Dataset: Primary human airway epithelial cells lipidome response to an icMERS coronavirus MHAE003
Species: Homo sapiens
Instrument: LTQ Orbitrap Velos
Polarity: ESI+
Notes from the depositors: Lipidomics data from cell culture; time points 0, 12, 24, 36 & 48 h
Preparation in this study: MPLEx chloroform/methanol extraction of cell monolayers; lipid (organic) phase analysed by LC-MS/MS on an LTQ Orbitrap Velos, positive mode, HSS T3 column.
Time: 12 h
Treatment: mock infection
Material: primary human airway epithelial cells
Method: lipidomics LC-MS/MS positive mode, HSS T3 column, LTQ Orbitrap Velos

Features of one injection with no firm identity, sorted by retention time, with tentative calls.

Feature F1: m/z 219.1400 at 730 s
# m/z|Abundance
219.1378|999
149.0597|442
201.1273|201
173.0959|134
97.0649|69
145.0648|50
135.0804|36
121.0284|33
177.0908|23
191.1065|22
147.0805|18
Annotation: Ion C14H19O2+, likely [M+H]+ of C14H18O2; structure open.
Assigned peaks: 219.1378 C14H19O2+ precursor | 201.1273 C14H17O+ (loss of H2O) | 191.1065 C12H15O2+ (loss of C2H4) | 177.0908 C11H13O2+ (loss of C3H6) | 173.0959 C12H13O+ (loss of C2H6O) | 149.0597 C9H9O2+ (loss of C5H10) | 147.0805 C10H11O+ (loss of C4H8O) | 145.0648 C10H9O+ (loss of C4H10O) | 135.0804 C9H11O+ (loss of C5H8O) | 121.0284 C7H5O2+ (loss of C7H14) | 97.0649 C6H9O+

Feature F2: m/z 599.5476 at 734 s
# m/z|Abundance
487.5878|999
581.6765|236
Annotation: Ion formula C35H67N8+; adduct and structure open. A better scan would help confirm this. Much of the strong signal is not assigned to this ion.

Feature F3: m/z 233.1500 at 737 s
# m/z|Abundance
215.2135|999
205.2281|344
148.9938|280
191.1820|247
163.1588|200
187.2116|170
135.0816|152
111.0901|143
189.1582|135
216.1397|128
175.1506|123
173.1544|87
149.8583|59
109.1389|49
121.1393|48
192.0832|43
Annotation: Tentative composition C13H22NaO2+. Another ion of the same compound would help confirm this. Much of the strong signal is not assigned to this ion.

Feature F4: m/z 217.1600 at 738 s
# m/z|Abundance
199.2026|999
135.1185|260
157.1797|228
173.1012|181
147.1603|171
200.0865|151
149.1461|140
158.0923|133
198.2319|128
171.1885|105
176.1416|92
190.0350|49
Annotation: Tentative composition C15H21O+. A better scan would help confirm this. Much of the strong signal is not assigned to this ion.

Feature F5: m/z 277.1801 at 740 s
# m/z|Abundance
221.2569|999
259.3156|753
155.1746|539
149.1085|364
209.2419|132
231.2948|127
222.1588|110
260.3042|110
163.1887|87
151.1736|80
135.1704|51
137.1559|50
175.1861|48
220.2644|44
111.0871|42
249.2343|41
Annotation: Ion formula C17H25O3+; adduct and structure open. A better scan would help confirm this. Much of the strong signal is not assigned to this ion.

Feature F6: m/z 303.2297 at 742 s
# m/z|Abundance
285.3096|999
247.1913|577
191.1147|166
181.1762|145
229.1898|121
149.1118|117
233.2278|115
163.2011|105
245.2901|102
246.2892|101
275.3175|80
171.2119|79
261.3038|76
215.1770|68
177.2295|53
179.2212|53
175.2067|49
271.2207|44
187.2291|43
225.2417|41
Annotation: Ion formula C18H32NaO2+; adduct and structure open. Another ion of the same compound would help confirm this. Much of the strong signal is not assigned to this ion.

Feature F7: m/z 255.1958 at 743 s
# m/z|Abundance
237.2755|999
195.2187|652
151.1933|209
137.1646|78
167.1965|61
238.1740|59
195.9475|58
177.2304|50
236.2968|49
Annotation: Ion formula C15H27O3+; adduct and structure open. A better scan would help confirm this. Much of the strong signal is not assigned to this ion.

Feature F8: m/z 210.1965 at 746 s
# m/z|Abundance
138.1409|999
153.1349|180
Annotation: Ion C12H24N3+, likely [M+H]+ of C12H23N3; structure open. A better scan would help confirm this.

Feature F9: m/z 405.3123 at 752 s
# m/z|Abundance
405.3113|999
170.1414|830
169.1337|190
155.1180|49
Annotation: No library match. Candidate ion formulas, none certain: C24H41N2O3+ (97% of fragment height).

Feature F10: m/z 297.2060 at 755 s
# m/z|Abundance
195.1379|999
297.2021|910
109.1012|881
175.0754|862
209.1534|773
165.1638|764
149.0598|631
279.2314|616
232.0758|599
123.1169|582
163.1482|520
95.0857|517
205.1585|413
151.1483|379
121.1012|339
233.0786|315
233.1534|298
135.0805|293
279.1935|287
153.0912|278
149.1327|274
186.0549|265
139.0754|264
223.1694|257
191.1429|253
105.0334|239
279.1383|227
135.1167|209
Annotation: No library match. Candidate ion formulas, none certain: C17H29O4+ (79% of fragment height). Assuming C17H29O4+: main product ions: 279.1935 C17H27O3+, 233.1534 C15H21O2+, 223.1694 C14H23O2+, 209.1534 C13H21O2+, 205.1585 C14H21O+, 195.1379 C12H19O2+, 191.1429 C13H19O+, 165.1638 C12H21+, 163.1482 C12H19+, 153.0912 C9H13O2+, 151.1483 C11H19+, 149.1327 C11H17+, 149.0598 C9H9O2+, 139.0754 C8H11O2+, 135.1167 C10H15+, 135.0805 C9H11O+, 123.1169 C9H15+, 121.1012 C9H13+, 109.1012 C8H13+, 105.0334 C7H5O+, 95.0857 C7H11+. Neutral losses: C5H8O4 to 165.1638, C6H10O4 to 151.1483.

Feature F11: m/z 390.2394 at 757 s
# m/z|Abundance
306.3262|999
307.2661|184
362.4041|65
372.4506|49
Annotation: Tentative composition C21H32N3O4+. A better scan would help confirm this. Much of the strong signal is not assigned to this ion.

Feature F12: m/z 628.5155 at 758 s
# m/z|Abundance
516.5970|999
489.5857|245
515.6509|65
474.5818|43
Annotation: Reads as inorganic or metal-containing ion. A better scan would help confirm this.

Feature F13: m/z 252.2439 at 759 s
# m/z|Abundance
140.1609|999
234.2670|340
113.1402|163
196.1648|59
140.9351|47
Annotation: Ion formula C15H30N3+; adduct and structure open. A better scan would help confirm this. Much of the strong signal is not assigned to this ion.

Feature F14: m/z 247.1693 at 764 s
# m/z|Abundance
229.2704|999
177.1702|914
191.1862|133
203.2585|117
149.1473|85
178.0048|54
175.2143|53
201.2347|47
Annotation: Ion formula C16H23O2+; adduct and structure open. A better scan would help confirm this. Much of the strong signal is not assigned to this ion.

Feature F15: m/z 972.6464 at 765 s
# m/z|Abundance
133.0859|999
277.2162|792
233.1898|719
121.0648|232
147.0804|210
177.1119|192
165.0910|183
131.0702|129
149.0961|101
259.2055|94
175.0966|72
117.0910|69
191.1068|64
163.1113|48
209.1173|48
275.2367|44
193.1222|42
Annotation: Ion C48H94NO18+, likely [M+NH4]+ of C48H90O18; structure open.
Ranked candidates for C48H90O18 [M+NH4]+: 0.20 CC(C)(C)CC(C)(C)c1ccc(OCCOCCOCCOCCOCCOCCOCCOCCOCCOCCOCCOCCOCCOCCOCCOCCOCCO)cc1 | 0.18 CCCCCCCCc1ccc(OCCOCCOCCOCCOCCOCCOCCOCCOCCOCCOCCOCCOCCOCCOCCOCCOCCO)cc1 | 0.62 other
Assigned peaks: 277.2162 C18H29O2+ | 275.2367 C19H31O+ | 259.2055 C18H27O+ | 233.1898 C16H25O+ | 209.1173 C12H17O3+ | 193.1222 C12H17O2+ | 191.1068 C12H15O2+ | 177.1119 C8H17O4+ | 175.0966 C8H15O4+ | 165.0910 C10H13O2+ | 163.1113 C11H15O+ | 149.0961 C10H13O+ | 147.0804 C10H11O+ | 133.0859 C6H13O3+ | 131.0702 C6H11O3+ | 121.0648 C8H9O+ | 117.0910 C6H13O2+

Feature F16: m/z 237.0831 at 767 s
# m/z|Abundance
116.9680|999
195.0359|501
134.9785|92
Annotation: Likely calcium adduct ion: CaC8H21O3S+.

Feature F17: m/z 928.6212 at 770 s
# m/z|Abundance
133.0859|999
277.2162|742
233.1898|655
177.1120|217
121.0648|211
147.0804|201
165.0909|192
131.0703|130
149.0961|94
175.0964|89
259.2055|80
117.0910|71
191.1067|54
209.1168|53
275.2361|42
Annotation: [M+NH4]+ of C46H86O17; a weak lead is CCCCCCCCc1ccc(OCCOCCOCCOCCOCCOCCOCCOCCOCCOCCOCCOCCOCCOCCOCCOCCO)cc1 or something close to it.
Ranked candidates for C46H86O17 [M+NH4]+: 0.27 CC(C)(C)CC(C)(C)c1ccc(OCCOCCOCCOCCOCCOCCOCCOCCOCCOCCOCCOCCOCCOCCOCCOCCO)cc1 | 0.13 CCCCCCCCc1ccc(OCCOCCOCCOCCOCCOCCOCCOCCOCCOCCOCCOCCOCCOCCOCCOCCO)cc1 | 0.60 other
Assigned peaks: 277.2162 C18H29O2+ | 275.2361 C19H31O+ | 259.2055 C18H27O+ | 233.1898 C16H25O+ | 209.1168 C12H17O3+ | 191.1067 C12H15O2+ | 177.1120 C8H17O4+ | 175.0964 C8H15O4+ | 165.0909 C10H13O2+ | 149.0961 C10H13O+ | 147.0804 C10H11O+ | 133.0859 C6H13O3+ | 131.0703 C6H11O3+ | 121.0648 C8H9O+ | 117.0910 C6H13O2+

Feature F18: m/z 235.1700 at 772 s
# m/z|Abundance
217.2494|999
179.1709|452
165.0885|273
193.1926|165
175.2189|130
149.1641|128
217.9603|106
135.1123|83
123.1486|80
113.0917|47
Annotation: Tentative composition C15H23O2+. A better scan would help confirm this. Much of the strong signal is not assigned to this ion.

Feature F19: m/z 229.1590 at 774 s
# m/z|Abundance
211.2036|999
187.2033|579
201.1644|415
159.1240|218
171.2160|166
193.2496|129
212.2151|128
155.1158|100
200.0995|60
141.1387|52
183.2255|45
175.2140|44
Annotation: Ion formula C16H21O+; adduct and structure open. A better scan would help confirm this. Much of the strong signal is not assigned to this ion.
